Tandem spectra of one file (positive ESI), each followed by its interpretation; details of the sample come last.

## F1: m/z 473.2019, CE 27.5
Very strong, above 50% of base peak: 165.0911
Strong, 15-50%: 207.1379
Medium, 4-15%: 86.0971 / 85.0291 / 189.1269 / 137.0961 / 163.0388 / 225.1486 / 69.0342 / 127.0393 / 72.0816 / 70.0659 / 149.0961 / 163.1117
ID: Fragments with one fitting formula: 137.0961 C9H13O+, 127.0393 C6H7O3+, 86.0971 C5H12N+.

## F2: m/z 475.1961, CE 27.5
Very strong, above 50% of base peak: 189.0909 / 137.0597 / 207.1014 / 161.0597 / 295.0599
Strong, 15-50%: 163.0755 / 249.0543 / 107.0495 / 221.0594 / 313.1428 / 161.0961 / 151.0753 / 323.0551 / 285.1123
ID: Best ion formula, uncertain: C25H31O9+.
Peak assignments: 107.0495 = C7H7O+ | 137.0597 = C8H9O2+ | 151.0753 = C9H11O2+ | 161.0597 = C10H9O2+ | 161.0961 = C11H13O+ | 163.0755 = C10H11O2+ | 189.0909 = C12H13O2+ | 207.1014 = C12H15O3+ | 221.0594 = C15H9O2+ | 249.0543 = C16H9O3+ | 285.1123 = C17H17O4+ | 313.1428 = C19H21O4+

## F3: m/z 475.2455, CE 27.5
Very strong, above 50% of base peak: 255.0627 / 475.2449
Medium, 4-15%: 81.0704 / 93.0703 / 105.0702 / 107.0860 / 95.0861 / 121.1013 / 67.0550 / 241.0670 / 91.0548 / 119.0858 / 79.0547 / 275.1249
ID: Ranked ion formulas (unconfirmed): C23H40O8P+ 0.67. If right, neutral C23H39O8P, [M+H]+. If C23H40O8P+: assigned ions: 275.1249 C9H24O7P+, 255.0627 C8H16O7P+, 121.1013 C9H13+, 119.0858 C9H11+, 107.0860 C8H11+, 105.0702 C8H9+, 95.0861 C7H11+, 93.0703 C7H9+, 91.0548 C7H7+, 81.0704 C6H9+, 79.0547 C6H7+, 67.0550 C5H7+.

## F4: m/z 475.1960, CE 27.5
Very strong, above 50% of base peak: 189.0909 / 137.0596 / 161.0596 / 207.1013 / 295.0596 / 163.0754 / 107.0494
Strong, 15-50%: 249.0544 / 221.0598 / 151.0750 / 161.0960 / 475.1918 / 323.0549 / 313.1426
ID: Best ion formula, uncertain: C25H31O9+.
Peak assignments: 107.0494 = C7H7O+ | 137.0596 = C8H9O2+ | 151.0750 = C9H11O2+ | 161.0596 = C10H9O2+ | 161.0960 = C11H13O+ | 163.0754 = C10H11O2+ | 189.0909 = C12H13O2+ | 207.1013 = C12H15O3+ | 221.0598 = C15H9O2+ | 249.0544 = C16H9O3+ | 475.1918 = C25H31O9+ precursor

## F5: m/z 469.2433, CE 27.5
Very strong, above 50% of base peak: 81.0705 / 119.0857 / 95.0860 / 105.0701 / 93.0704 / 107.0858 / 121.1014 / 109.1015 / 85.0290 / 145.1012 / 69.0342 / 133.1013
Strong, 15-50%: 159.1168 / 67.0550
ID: Ion C24H37O9+, likely [M+H]+ of C24H36O9; structure open.
Peak assignments: 67.0550 = C5H7+ | 69.0342 = C4H5O+ | 81.0705 = C6H9+ | 85.0290 = C4H5O2+ | 93.0704 = C7H9+ | 95.0860 = C7H11+ | 105.0701 = C8H9+ | 107.0858 = C8H11+ | 109.1015 = C8H13+ | 119.0857 = C9H11+ | 121.1014 = C9H13+ | 133.1013 = C10H13+ | 145.1012 = C11H13+ | 159.1168 = C12H15+

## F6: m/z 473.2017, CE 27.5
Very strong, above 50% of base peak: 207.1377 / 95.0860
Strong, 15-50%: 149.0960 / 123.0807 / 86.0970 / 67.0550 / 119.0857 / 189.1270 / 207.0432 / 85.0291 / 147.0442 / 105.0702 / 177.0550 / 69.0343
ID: Losses from the precursor: C12H20O10 to 149.0960. Fragments with one fitting formula: 149.0960 C10H13O+, 123.0807 C8H11O+, 119.0857 C9H11+, 105.0702 C8H9+, 95.0860 C7H11+, 86.0970 C5H12N+, 85.0291 C4H5O2+.

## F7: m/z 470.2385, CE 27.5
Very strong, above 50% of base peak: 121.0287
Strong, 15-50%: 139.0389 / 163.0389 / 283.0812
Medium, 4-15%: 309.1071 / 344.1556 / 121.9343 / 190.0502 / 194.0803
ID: Best ion formula, uncertain: C23H36NO9+.
Peak assignments: 121.0287 = C7H5O2+ | 139.0389 = C7H7O3+ | 163.0389 = C9H7O3+ | 190.0502 = C10H8NO3+ | 283.0812 = C13H15O7+
Structure candidates for C23H35NO9 [M+H]+, most likely first: 18% CC(=O)Oc1ccc(C(=O)OCCN2CCOCCOCCOCCOCCOCC2)cc1 | 82% none of these

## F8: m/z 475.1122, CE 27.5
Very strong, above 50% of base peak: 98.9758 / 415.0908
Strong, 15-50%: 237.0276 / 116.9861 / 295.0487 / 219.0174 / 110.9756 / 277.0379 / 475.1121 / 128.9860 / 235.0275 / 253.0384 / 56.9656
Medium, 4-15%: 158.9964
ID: Probably not a sample metabolite as such: calcium adduct ion, CaC18H27O12+.
